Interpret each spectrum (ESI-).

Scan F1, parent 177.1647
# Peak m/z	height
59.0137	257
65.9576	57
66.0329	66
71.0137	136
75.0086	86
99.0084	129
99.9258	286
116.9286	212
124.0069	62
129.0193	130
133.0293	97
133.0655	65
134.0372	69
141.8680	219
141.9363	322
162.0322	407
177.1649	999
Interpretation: Formula: undetermined. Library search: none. CE 27.5.

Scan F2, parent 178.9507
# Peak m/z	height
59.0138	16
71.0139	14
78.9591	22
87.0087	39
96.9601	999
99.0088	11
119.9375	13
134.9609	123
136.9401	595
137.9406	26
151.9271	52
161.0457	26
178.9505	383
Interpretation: Likely inorganic or metal-containing ion. CE 27.5.

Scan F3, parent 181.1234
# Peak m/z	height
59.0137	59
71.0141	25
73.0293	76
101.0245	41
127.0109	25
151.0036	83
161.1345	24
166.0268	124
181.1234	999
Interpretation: Fragment formulas: 73.0293 C3H5O2-, 59.0137 C2H3O2-. Likely formula C11H18O2 ([M-H]-, ion C11H17O2-). CE 27.5.

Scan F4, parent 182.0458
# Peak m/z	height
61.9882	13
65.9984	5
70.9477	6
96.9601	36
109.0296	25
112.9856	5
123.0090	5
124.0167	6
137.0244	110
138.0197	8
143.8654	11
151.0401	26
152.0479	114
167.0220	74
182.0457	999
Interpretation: Neutral losses: CH3NO to 137.0244. Ion formula C8H8NO4-; adduct and structure open. Class: Phenols. CE 27.5.

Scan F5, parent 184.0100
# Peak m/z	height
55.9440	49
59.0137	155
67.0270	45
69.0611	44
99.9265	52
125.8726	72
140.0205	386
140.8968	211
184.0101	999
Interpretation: Neutral losses: CO2 to 140.0205. Formula: undetermined. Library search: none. CE 27.5.

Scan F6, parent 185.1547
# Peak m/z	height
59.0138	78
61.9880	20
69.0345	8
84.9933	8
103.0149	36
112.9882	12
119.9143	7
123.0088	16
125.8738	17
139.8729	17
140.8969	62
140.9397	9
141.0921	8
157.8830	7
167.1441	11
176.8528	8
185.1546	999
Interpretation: Neutral losses: H2O to 167.1441. Fragments: 167.1441 C11H19O-, 59.0138 C2H3O2-. Ion formula C11H21O2-; adduct and structure open. CE 27.5.

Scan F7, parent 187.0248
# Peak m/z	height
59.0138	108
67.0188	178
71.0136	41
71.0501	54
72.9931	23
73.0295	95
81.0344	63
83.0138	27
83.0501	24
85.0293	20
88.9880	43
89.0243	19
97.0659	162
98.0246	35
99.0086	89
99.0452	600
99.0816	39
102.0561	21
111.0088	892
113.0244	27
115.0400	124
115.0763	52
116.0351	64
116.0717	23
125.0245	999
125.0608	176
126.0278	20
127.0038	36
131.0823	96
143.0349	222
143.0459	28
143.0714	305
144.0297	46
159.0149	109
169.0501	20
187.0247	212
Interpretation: Neutral losses: CO2 to 143.0349. Best ion formula, uncertain: C7H7O6-. This spectrum alone may not be enough to confirm it. CE 27.5.
Possible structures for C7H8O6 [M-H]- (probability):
Homoaconitic acid, O=C(O)C=C(CCC(=O)O)C(=O)O, p=0.25
but-2-ene-1,2,3-tricarboxylic acid, CC(C(=O)O)=C(CC(=O)O)C(=O)O, p=0.10
2-methylprop-1-ene-1,1,3-tricarboxylic acid, CC(CC(=O)O)=C(C(=O)O)C(=O)O, p=0.03
something else, p=0.62

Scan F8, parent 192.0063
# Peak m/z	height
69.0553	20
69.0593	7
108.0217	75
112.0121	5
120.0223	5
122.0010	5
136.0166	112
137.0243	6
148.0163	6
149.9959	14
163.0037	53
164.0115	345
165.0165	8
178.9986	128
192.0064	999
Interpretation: Neutral losses: CO to 164.0115. Candidate ion formulas, none certain: C5H7NO5P- 0.16. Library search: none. CE 27.5.

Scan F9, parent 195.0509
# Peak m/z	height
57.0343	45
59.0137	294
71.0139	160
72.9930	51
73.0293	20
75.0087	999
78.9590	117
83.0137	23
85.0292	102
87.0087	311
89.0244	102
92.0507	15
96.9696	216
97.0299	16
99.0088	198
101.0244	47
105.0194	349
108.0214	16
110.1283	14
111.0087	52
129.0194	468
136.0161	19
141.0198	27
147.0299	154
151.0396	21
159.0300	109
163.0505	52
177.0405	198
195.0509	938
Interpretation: Neutral losses: H2O to 177.0405, 2 H2O to 159.0300. Main product ions: 129.0194 C5H5O4-, 105.0194 C3H5O4-, 87.0087 C3H3O3-, 75.0087 C2H3O3-. [M-H]- of C6H12O7; probably Gluconic acid, O=C(O)C(O)C(O)C(O)C(O)CO or a near isomer. Class: Organooxygen compounds. CE 27.5.
Possible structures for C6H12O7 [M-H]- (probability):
Gluconic acid, O=C(O)C(O)C(O)C(O)C(O)CO, p=0.89
something else, p=0.11

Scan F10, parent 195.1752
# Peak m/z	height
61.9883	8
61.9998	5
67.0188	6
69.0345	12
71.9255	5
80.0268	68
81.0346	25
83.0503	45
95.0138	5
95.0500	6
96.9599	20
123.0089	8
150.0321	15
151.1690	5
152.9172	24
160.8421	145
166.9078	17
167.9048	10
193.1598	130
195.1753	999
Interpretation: Fragments: 95.0500 C6H7O-, 83.0503 C5H7O-, 81.0346 C5H5O-, 69.0345 C4H5O-, 67.0188 C4H3O-. Likely formula C13H24O ([M-H]-, ion C13H23O-). CE 27.5.

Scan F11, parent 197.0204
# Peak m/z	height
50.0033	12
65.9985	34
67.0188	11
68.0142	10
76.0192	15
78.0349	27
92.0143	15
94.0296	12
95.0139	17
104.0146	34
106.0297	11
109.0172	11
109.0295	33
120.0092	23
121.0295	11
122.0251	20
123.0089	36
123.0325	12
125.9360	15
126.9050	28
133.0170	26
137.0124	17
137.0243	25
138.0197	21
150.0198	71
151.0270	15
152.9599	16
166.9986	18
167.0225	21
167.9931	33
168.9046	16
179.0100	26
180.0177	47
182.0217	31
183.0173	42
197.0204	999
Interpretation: Neutral losses: H2O to 179.0100. Fragment formulas: 109.0295 C6H5O2-, 65.9985 C3NO-. Ion formula C7H5N2O5-; adduct and structure open. CE 27.5.

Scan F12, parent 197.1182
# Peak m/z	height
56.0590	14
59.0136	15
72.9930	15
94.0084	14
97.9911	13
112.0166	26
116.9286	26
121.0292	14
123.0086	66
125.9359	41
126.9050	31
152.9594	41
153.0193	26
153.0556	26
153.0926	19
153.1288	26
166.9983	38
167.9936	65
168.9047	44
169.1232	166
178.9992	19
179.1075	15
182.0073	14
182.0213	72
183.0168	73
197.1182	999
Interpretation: Neutral losses: CO to 169.1232, CO2 to 153.1288. Best ion formula, uncertain: C11H17O3-. This spectrum alone may not be enough to confirm it. CE 27.5.

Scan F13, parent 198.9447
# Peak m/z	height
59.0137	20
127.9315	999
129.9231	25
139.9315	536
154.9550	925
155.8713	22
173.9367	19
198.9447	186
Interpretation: Likely inorganic or metal-containing ion. CE 27.5.

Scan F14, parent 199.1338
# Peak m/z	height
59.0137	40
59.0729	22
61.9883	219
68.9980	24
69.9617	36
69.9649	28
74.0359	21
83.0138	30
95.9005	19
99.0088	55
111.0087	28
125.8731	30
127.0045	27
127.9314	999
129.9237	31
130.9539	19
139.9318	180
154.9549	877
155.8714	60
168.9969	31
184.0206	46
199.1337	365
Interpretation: Fragment formulas: 99.0088 C4H3O3-, 59.0137 C2H3O2-. Best ion formula, uncertain: C11H19O3-. Much of the strong signal is not assigned to this ion. CE 27.5.

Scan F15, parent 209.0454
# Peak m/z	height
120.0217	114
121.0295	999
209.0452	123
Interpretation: Tentatively 4-[(2-hydroxyethoxy)carbonyl]benzoic acid, O=C(O)c1ccc(C(=O)OCCO)cc1 (C10H10O5, [M-H]-). Class: Benzene and substituted derivatives. CE 27.5.
Possible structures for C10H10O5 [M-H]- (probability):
4-[(2-hydroxyethoxy)carbonyl]benzoic acid, O=C(O)c1ccc(C(=O)OCCO)cc1, p=0.51
something else, p=0.49

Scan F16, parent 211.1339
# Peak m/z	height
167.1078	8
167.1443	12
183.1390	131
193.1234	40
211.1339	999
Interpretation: Neutral losses: H2O to 193.1234, CO to 183.1390. Peaks explained: 193.1234 C12H17O2-, 183.1390 C11H19O2-. Likely the lipid FA 12:2;O (C12H20O3, [M-H]-). CE 27.5.

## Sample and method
Source given for the study: Ardisia japonica
Mass spectrometer: Q Exactive
Dataset: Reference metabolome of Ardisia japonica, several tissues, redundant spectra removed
